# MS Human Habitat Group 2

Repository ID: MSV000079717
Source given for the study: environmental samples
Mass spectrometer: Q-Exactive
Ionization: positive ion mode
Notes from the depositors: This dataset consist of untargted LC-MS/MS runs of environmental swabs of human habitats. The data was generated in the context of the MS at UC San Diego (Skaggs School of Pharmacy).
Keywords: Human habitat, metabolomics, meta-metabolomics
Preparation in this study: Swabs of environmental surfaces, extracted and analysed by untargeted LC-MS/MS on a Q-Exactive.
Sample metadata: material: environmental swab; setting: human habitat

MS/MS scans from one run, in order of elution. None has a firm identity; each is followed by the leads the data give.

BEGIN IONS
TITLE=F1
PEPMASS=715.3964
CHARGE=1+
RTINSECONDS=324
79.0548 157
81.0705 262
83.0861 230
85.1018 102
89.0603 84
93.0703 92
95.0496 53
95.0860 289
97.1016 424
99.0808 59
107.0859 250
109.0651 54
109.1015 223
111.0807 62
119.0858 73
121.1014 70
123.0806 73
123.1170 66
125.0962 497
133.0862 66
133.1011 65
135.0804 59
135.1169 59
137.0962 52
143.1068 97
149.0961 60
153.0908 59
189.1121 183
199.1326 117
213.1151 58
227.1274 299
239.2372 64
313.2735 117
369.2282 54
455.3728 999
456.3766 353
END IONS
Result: Tentative formulas, best first: C40H60O9P+, score 0.22. Fragments with one fitting formula: 143.1068 C8H15O2+, 137.0962 C9H13O+, 135.1169 C10H15+, 123.1170 C9H15+, 119.0858 C9H11+, 111.0807 C7H11O+, 109.1015 C8H13+, 109.0651 C7H9O+, 107.0859 C8H11+, 99.0808 C6H11O+, 97.1016 C7H13+, 95.0860 C7H11+, 95.0496 C6H7O+, 93.0703 C7H9+, 89.0603 C4H9O2+, 85.1018 C6H13+, 83.0861 C6H11+, 81.0705 C6H9+, 79.0548 C6H7+.

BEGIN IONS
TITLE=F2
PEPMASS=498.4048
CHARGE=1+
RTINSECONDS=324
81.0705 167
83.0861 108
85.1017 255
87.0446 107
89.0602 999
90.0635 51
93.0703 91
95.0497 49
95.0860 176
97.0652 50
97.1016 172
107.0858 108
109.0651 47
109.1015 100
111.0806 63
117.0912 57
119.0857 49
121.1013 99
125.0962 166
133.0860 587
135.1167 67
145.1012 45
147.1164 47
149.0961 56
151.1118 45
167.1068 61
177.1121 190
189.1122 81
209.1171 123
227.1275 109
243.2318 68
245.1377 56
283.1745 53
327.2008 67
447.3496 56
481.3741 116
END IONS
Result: Fragments with one fitting formula: 135.1167 C10H15+, 117.0912 C6H13O2+, 111.0806 C7H11O+, 109.1015 C8H13+, 107.0858 C8H11+, 97.1016 C7H13+, 95.0860 C7H11+, 93.0703 C7H9+, 89.0602 C4H9O2+, 87.0446 C4H7O2+, 85.1017 C6H13+, 83.0861 C6H11+, 81.0705 C6H9+.

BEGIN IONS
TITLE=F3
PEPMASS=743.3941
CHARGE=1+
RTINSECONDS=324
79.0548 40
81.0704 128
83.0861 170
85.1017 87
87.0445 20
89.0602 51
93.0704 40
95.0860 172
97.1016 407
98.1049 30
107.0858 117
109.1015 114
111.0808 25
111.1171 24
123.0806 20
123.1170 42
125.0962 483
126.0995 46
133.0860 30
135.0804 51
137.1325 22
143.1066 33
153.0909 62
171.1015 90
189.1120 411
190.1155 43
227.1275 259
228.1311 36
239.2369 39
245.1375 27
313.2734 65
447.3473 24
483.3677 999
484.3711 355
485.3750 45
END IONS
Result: Tentatively the lipid PI 25:1;O2 (C34H63O15P, [M+H]+). A better scan would help confirm this.
Peak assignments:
- 483.3677 C28H51O6+
- 313.2734 C19H37O3+
- 227.1275 C12H19O4+
- 189.1120 C9H17O4+
- 171.1015 C9H15O3+
- 153.0909 C9H13O2+
- 123.1170 C9H15+
- 109.1015 C8H13+
- 107.0858 C8H11+
- 97.1016 C7H13+
- 95.0860 C7H11+
- 93.0704 C7H9+
- 89.0602 C4H9O2+
- 85.1017 C6H13+
- 83.0861 C6H11+
- 81.0704 C6H9+
- 79.0548 C6H7+

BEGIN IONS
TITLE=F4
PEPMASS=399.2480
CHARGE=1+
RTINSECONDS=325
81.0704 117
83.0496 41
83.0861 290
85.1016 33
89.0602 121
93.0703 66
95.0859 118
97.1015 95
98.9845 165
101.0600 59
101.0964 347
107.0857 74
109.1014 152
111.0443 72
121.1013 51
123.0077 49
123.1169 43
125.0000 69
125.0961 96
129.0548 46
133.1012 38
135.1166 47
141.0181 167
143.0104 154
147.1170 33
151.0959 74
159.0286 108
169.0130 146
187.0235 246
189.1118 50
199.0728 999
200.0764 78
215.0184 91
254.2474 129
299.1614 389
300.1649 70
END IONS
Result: Fragments with one fitting formula: 111.0443 C6H7O2+, 109.1014 C8H13+, 107.0857 C8H11+, 101.0964 C6H13O+, 101.0600 C5H9O2+, 97.1015 C7H13+, 95.0859 C7H11+, 93.0703 C7H9+, 89.0602 C4H9O2+, 83.0861 C6H11+, 81.0704 C6H9+.

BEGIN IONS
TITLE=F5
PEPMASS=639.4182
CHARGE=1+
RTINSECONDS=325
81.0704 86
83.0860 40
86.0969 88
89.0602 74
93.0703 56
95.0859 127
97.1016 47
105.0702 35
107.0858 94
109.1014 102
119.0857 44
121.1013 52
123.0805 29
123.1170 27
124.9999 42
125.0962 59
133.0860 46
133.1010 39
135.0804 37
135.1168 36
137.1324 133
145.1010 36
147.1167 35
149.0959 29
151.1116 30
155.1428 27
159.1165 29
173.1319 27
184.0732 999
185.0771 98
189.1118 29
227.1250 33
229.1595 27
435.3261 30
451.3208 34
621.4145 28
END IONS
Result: Fragments with one fitting formula: 137.1324 C10H17+, 109.1014 C8H13+, 107.0858 C8H11+, 95.0859 C7H11+, 93.0703 C7H9+, 89.0602 C4H9O2+, 86.0969 C5H12N+, 81.0704 C6H9+.

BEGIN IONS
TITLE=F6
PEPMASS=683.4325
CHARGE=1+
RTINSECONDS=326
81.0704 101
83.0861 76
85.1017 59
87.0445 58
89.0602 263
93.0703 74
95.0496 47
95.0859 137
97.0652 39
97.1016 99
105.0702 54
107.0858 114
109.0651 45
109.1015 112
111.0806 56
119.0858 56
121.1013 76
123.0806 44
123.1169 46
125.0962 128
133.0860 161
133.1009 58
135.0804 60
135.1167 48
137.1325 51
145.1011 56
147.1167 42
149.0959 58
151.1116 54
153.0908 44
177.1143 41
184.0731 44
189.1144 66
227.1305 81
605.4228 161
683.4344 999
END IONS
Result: Likely formula C35H64O11 ([M+Na]+, ion C35H64NaO11+). Another ion of the same compound would help confirm this.
Peak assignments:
- 683.4344 C35H64NaO11+ (precursor)
- 184.0731 C9H12O4+•
- 153.0908 C9H13O2+
- 151.1116 C10H15O+
- 147.1167 C11H15+
- 145.1011 C11H13+
- 137.1325 C10H17+
- 135.1167 C10H15+
- 123.1169 C9H15+
- 119.0858 C9H11+
- 111.0806 C7H11O+
- 109.1015 C8H13+
- 109.0651 C7H9O+
- 107.0858 C8H11+
- 105.0702 C8H9+
- 97.1016 C7H13+
- 97.0652 C6H9O+
- 95.0859 C7H11+
- 95.0496 C6H7O+
- 93.0703 C7H9+
- 89.0602 C4H9O2+
- 87.0445 C4H7O2+
- 85.1017 C6H13+
- 83.0861 C6H11+
- 81.0704 C6H9+

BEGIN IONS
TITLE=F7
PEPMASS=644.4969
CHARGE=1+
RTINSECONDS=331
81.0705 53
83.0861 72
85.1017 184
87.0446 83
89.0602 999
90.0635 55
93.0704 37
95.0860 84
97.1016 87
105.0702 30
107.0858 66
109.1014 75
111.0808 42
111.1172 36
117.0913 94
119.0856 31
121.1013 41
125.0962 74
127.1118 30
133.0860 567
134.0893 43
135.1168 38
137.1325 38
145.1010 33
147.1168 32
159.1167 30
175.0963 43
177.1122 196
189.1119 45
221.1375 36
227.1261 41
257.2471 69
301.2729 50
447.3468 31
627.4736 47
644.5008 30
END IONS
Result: Tentatively CCCCCCCCCCCCOCCOCCOCCOCCOCCOCCOCCOCCOCCOCCO or a related isomer (C32H66O11, [M+NH4]+). Likely class: Organooxygen compounds.
Peak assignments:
- 644.5008 C32H70NO11+ (precursor)
- 301.2729 C18H37O3+
- 257.2471 C16H33O2+
- 189.1119 C9H17O4+
- 177.1122 C8H17O4+
- 175.0963 C8H15O4+
- 117.0913 C6H13O2+
- 111.0808 C7H11O+
- 109.1014 C8H13+
- 107.0858 C8H11+
- 97.1016 C7H13+
- 95.0860 C7H11+
- 89.0602 C4H9O2+
- 87.0446 C4H7O2+
- 85.1017 C6H13+
- 83.0861 C6H11+
- 81.0705 C6H9+
Structure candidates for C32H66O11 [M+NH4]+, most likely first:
- CCCCCCCCCCCCOCCOCCOCCOCCOCCOCCOCCOCCOCCOCCO (63%)
- CC(C)CC(C)CC(CC(C)C)OCCOCCOCCOCCOCCOCCOCCOCCOCCOCCO (3%)
- none of these (34%)

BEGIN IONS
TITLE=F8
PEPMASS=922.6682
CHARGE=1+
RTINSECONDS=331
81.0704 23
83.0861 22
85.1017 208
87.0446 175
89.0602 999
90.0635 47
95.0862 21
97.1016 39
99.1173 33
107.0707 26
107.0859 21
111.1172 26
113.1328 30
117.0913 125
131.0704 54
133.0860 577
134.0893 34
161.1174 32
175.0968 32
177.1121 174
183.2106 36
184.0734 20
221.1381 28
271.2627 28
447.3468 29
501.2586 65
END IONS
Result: Likely formula C45H92O17 ([M+NH4]+, ion C45H96NO17+). Likely class: Organooxygen compounds.
Peak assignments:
- 177.1121 C8H17O4+
- 131.0704 C6H11O3+
- 117.0913 C6H13O2+
- 89.0602 C4H9O2+
- 87.0446 C4H7O2+
- 85.1017 C6H13+
Structure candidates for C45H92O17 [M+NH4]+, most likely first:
- CCCCCCCCCCOCC(C)OCC(C)OCC(C)OCCOCCOCCOCCOCCOCCOCCOCCOCCOCCOCCOCCOCCO (in silico) (17%)
- none of these (83%)

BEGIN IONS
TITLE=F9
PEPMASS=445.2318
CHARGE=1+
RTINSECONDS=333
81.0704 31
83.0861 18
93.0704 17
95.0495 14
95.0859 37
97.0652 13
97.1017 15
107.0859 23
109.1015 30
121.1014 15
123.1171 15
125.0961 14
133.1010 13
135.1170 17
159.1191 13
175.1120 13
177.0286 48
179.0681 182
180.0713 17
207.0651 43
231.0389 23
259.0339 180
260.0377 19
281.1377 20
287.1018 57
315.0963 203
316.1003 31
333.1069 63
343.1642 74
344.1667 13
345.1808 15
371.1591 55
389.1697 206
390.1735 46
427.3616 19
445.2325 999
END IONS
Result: Tentatively dibutyl 2-dibutoxyphosphorylbutanedioate, CCCCOC(=O)CC(C(=O)OCCCC)P(=O)(OCCCC)OCCCC (C20H39O7P, [M+Na]+). Likely class: Organic phosphonic acids and derivatives.
Peak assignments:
- 445.2325 C20H39NaO7P+ (precursor)
- 389.1697 C16H31NaO7P+ (C4H8 lost)
- 371.1591 C16H29NaO6P+ (C4H10O lost)
- 345.1808 C15H31NaO5P+ (C5H8O2 lost)
- 343.1642 C15H29NaO5P+ (C5H10O2 lost)
- 333.1069 C12H23NaO7P+ (C8H16 lost)
- 315.0963 C12H21NaO6P+ (C8H18O lost)
- 287.1018 C11H21NaO5P+ (C9H18O2 lost)
- 259.0339 C8H13NaO6P+ (C12H26O lost)
- 231.0389 C7H13NaO5P+
- 207.0651 C11H11O4+
- 179.0681 C8H12NaO3+
- 177.0286 C4H11NaO4P+
- 175.1120 C12H15O+
- 135.1170 C10H15+
- 123.1171 C9H15+
- 109.1015 C8H13+
- 107.0859 C8H11+
- 97.1017 C7H13+
- 97.0652 C6H9O+
- 95.0859 C7H11+
- 95.0495 C6H7O+
- 93.0704 C7H9+
- 83.0861 C6H11+
- 81.0704 C6H9+
Structure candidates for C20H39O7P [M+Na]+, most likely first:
- dibutyl 2-dibutoxyphosphorylbutanedioate, CCCCOC(=O)CC(C(=O)OCCCC)P(=O)(OCCCC)OCCCC (51%)
- CC(C)COC(=O)CC(C(=O)OCC(C)C)P(=O)(OCC(C)C)OCC(C)C (in silico) (6%)
- none of these (43%)

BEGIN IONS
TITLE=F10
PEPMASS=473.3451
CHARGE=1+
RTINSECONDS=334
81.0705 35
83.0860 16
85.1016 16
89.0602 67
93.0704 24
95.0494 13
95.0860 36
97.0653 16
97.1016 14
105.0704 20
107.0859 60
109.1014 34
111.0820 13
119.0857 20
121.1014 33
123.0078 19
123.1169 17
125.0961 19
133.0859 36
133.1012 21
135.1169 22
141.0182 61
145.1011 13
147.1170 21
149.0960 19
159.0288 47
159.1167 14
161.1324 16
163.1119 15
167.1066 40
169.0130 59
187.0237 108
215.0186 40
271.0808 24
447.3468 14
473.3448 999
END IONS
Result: Composition C24H50NaO7+; not identified further. Likely class: Organooxygen compounds. Another ion of the same compound would help confirm this.
Peak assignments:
- 473.3448 C24H50NaO7+ (precursor)
- 167.1066 C10H15O2+
- 163.1119 C11H15O+
- 161.1324 C12H17+
- 159.1167 C12H15+
- 147.1170 C11H15+
- 145.1011 C11H13+
- 135.1169 C10H15+
- 123.1169 C9H15+
- 119.0857 C9H11+
- 109.1014 C8H13+
- 107.0859 C8H11+
- 105.0704 C8H9+
- 97.1016 C7H13+
- 97.0653 C6H9O+
- 95.0860 C7H11+
- 95.0494 C6H7O+
- 93.0704 C7H9+
- 85.1016 C6H13+
- 83.0860 C6H11+
- 81.0705 C6H9+

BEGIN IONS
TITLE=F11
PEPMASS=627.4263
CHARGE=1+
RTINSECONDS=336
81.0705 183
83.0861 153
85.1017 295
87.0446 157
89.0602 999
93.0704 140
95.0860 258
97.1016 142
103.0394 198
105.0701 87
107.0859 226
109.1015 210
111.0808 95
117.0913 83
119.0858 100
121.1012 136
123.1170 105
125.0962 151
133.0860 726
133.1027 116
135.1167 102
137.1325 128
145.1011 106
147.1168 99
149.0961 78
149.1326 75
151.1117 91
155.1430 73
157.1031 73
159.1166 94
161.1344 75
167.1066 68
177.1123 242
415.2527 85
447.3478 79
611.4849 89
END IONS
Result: Ion formula probably C38H59O7+. A better scan would help confirm this.
Peak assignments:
- 447.3478 C28H47O4+ (C10H12O3 lost)
- 167.1066 C10H15O2+
- 159.1166 C12H15+
- 155.1430 C10H19O+
- 151.1117 C10H15O+
- 149.1326 C11H17+
- 147.1168 C11H15+
- 145.1011 C11H13+
- 137.1325 C10H17+
- 135.1167 C10H15+
- 123.1170 C9H15+
- 119.0858 C9H11+
- 117.0913 C6H13O2+
- 111.0808 C7H11O+
- 109.1015 C8H13+
- 107.0859 C8H11+
- 105.0701 C8H9+
- 103.0394 C4H7O3+
- 97.1016 C7H13+
- 95.0860 C7H11+
- 93.0704 C7H9+
- 87.0446 C4H7O2+
- 85.1017 C6H13+
- 83.0861 C6H11+
- 81.0705 C6H9+

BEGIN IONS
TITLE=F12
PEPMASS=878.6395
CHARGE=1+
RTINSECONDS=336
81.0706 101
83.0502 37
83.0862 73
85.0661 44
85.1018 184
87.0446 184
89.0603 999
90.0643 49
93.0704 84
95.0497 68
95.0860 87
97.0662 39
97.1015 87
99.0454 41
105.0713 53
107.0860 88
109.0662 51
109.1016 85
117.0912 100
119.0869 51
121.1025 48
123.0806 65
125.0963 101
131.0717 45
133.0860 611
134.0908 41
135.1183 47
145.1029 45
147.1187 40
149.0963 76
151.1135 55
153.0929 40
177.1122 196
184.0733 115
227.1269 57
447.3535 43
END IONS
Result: Ion formula probably C43H92NO16+.
Peak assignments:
- 184.0733 C9H12O4+•
- 177.1122 C8H17O4+
- 117.0912 C6H13O2+
- 109.1016 C8H13+
- 107.0860 C8H11+
- 97.1015 C7H13+
- 95.0860 C7H11+
- 95.0497 C6H7O+
- 93.0704 C7H9+
- 89.0603 C4H9O2+
- 87.0446 C4H7O2+
- 85.1018 C6H13+
- 83.0862 C6H11+
- 81.0706 C6H9+
Structure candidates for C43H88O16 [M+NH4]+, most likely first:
- CCCCCCCCCCCCCOCCOCCOCCOCCOCCOCCOCCOCCOCCOCCOCCOCCOCCOCCOCCO (36%)
- CC(C)CCCCCCCCCCOCCOCCOCCOCCOCCOCCOCCOCCOCCOCCOCCOCCOCCOCCOCCO (7%)
- none of these (57%)

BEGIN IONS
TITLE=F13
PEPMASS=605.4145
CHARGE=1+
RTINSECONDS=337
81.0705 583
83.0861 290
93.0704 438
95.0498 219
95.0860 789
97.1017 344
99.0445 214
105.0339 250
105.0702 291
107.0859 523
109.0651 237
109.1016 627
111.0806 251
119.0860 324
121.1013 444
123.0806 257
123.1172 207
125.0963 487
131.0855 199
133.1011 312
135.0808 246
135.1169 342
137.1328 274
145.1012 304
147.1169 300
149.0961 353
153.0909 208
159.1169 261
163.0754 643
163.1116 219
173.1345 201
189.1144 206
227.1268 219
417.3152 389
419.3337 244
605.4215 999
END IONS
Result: Tentative formulas, best first: C34H57N2O7+, score 0.18. Fragments with one fitting formula: 163.1116 C11H15O+, 159.1169 C12H15+, 147.1169 C11H15+, 145.1012 C11H13+, 137.1328 C10H17+, 135.1169 C10H15+, 131.0855 C10H11+, 123.1172 C9H15+, 119.0860 C9H11+, 111.0806 C7H11O+, 109.1016 C8H13+, 109.0651 C7H9O+, 107.0859 C8H11+, 105.0702 C8H9+, 99.0445 C5H7O2+, 97.1017 C7H13+, 95.0860 C7H11+, 95.0498 C6H7O+, 93.0704 C7H9+, 83.0861 C6H11+, 81.0705 C6H9+.

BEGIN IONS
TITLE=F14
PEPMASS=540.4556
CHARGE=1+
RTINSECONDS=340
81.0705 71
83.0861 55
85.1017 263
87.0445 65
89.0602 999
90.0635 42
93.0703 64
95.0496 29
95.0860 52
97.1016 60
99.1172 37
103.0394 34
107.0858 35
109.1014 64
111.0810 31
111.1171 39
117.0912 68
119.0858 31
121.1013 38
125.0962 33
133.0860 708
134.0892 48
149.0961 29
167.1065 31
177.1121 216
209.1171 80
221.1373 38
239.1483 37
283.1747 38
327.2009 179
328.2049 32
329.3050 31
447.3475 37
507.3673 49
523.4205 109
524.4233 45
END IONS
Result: Fragments with one fitting formula: 117.0912 C6H13O2+, 109.1014 C8H13+, 97.1016 C7H13+, 95.0860 C7H11+, 93.0703 C7H9+, 89.0602 C4H9O2+, 87.0445 C4H7O2+, 85.1017 C6H13+, 83.0861 C6H11+, 81.0705 C6H9+.

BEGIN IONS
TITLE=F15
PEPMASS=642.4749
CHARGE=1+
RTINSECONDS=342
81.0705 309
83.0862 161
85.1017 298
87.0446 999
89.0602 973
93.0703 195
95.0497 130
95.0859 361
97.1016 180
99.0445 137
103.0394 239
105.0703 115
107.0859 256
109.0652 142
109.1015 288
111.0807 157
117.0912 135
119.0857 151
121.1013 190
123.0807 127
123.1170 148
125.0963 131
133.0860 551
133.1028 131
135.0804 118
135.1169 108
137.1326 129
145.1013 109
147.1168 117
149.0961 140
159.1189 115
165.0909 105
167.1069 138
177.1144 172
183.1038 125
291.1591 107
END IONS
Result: Fragments with one fitting formula: 147.1168 C11H15+, 145.1013 C11H13+, 137.1326 C10H17+, 135.1169 C10H15+, 123.1170 C9H15+, 119.0857 C9H11+, 117.0912 C6H13O2+, 111.0807 C7H11O+, 109.1015 C8H13+, 109.0652 C7H9O+, 107.0859 C8H11+, 105.0703 C8H9+, 103.0394 C4H7O3+, 99.0445 C5H7O2+, 97.1016 C7H13+, 95.0859 C7H11+, 95.0497 C6H7O+, 93.0703 C7H9+, 89.0602 C4H9O2+, 87.0446 C4H7O2+, 85.1017 C6H13+, 83.0862 C6H11+, 81.0705 C6H9+.

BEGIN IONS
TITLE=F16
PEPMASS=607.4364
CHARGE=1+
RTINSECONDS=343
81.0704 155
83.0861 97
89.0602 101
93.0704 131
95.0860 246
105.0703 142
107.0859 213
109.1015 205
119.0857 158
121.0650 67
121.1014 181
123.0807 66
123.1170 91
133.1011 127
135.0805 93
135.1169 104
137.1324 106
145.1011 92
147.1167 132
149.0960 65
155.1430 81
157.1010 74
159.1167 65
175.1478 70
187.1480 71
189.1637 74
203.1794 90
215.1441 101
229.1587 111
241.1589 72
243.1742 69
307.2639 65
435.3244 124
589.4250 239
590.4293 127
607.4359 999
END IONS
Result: Precursor loses H2O to 589.4250. Fragments with one fitting formula: 159.1167 C12H15+, 157.1010 C12H13+, 155.1430 C10H19O+, 147.1167 C11H15+, 145.1011 C11H13+, 137.1324 C10H17+, 135.1169 C10H15+, 123.1170 C9H15+, 121.0650 C8H9O+, 119.0857 C9H11+, 109.1015 C8H13+, 107.0859 C8H11+, 105.0703 C8H9+, 95.0860 C7H11+, 93.0704 C7H9+, 89.0602 C4H9O2+, 83.0861 C6H11+, 81.0704 C6H9+.
